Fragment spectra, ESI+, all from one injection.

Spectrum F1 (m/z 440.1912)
#1 [405.1542,1.000]
#2 [345.1335,0.888] "C19H21O6+ loss of C2H9NO3"
#3 [391.1378,0.834]
#4 [423.1625,0.750]
#5 [373.1283,0.688] "C20H21O7+ loss of CH9NO2"
#6 [363.1440,0.550] "C19H23O7+ loss of C2H7NO2"
#7 [327.1230,0.536] "C19H19O5+"
#8 [299.1284,0.533] "C18H19O4+"
#9 [377.1601,0.513] "C20H25O7+ loss of CH5NO2"
#10 [285.1126,0.453]
#11 [359.1492,0.429] "C20H23O6+ loss of CH7NO3"
#12 [313.1071,0.415] "C18H17O5+"
#13 [257.1168,0.398]
#14 [408.1690,0.394]
C21H30NO9+; most likely C21H26O9 as [M+NH4]+. No structure assigned. Retention time: 6.2 min.

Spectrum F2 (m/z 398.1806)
#1 [365.1598,1.000]
#2 [305.1382,0.713]
#3 [333.1335,0.704] "C18H21O6+ loss of CH7NO2"
#4 [351.1440,0.671] "C18H23O7+ loss of CH5NO"
#5 [287.1277,0.624] "C17H19O4+"
#6 [259.1330,0.506] "C16H19O3+"
#7 [319.1541,0.501] "C18H23O5+ loss of CH5NO3"
#8 [273.1121,0.441] "C16H17O4+"
#9 [383.1704,0.441]
#10 [347.1487,0.432]
#11 [245.1173,0.430] "C15H17O3+"
#12 [305.1021,0.417] "C16H17O6+ loss of C3H11NO2"
#13 [351.1069,0.390]
#14 [231.1016,0.389] "C14H15O3+"
C19H28NO8+; most likely C19H24O8 as [M+NH4]+. No structure assigned. Retention time: 6.2 min.

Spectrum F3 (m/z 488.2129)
#1 [110.0968,1.000]
#2 [470.2903,0.261]
#3 [452.2798,0.148]
#4 [93.0703,0.066] "C7H9+"
#5 [245.1172,0.065] "C15H17O3+"
#6 [135.0805,0.059] "C9H11O+"
#7 [421.1528,0.054]
#8 [393.1593,0.053]
#9 [150.1278,0.047] "C10H16N+"
#10 [361.1286,0.047] "C19H21O7+"
#11 [315.1234,0.045]
#12 [439.1655,0.045]
#13 [375.1445,0.043] "C20H23O7+"
#14 [343.1181,0.043] "C19H19O6+"
Best ion formula, uncertain: C22H34NO11+. Retention time: 6.2 min.

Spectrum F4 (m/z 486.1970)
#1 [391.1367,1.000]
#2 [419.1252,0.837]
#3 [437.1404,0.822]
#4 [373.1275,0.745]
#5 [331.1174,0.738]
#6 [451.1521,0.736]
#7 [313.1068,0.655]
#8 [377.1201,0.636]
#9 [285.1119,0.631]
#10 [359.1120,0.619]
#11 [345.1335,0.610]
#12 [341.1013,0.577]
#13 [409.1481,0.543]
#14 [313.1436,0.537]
Best ion formula, uncertain: C22H32NO11+. Retention time: 6.2 min.

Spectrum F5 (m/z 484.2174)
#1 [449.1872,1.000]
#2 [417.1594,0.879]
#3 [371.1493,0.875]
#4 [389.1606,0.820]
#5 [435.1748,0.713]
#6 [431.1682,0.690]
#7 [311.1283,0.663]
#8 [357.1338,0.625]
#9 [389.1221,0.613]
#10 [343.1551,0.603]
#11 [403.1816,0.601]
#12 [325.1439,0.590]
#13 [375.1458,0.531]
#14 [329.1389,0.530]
Ion formula C23H34NO10+; adduct and structure open. Retention time: 6.2 min.

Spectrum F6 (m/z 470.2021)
#1 [435.1625,1.000]
#2 [421.1501,0.910] "C21H25O9+ loss of CH7NO"
#3 [403.1361,0.857]
#4 [375.1443,0.828] "C20H23O7+ loss of C2H9NO3"
#5 [357.1335,0.644] "C20H21O6+"
#6 [315.1231,0.637]
#7 [297.1126,0.602]
#8 [343.1176,0.595] "C19H19O6+"
#9 [269.1176,0.517]
#10 [329.1386,0.490] "C19H21O5+"
#11 [255.1017,0.466] "C16H15O3+"
#12 [453.1750,0.456]
#13 [393.1557,0.446] "C20H25O8+ loss of C2H7NO2"
#14 [389.1608,0.416] "C21H25O7+ loss of CH7NO3"
C22H32NO10+; most likely C22H28O10 as [M+NH4]+. No structure assigned. Retention time: 6.2 min.

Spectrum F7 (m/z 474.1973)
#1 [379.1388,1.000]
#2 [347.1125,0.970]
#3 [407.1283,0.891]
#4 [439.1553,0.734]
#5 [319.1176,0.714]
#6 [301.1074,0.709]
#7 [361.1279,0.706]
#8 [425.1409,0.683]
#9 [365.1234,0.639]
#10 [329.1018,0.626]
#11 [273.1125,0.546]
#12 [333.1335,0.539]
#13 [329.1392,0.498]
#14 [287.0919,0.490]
C21H32NO11+; most likely C21H28O11 as [M+NH4]+. No structure assigned. Retention time: 6.2 min.

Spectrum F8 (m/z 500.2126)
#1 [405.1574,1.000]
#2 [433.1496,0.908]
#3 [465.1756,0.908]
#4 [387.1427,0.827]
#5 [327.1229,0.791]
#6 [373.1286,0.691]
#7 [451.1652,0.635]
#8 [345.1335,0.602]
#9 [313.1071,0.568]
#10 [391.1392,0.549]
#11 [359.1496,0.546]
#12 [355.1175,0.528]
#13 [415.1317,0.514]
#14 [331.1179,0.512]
C23H34NO11+; most likely C23H30O11 as [M+NH4]+. No structure assigned. Retention time: 6.2 min.

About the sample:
Source given for the study: environmental samples
Mass spectrometer: Q Exactive
Preparation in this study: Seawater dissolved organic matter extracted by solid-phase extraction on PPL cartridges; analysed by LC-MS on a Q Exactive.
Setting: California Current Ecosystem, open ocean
Material: seawater dissolved organic matter
Extract: solid-phase extraction, PPL cartridge
Data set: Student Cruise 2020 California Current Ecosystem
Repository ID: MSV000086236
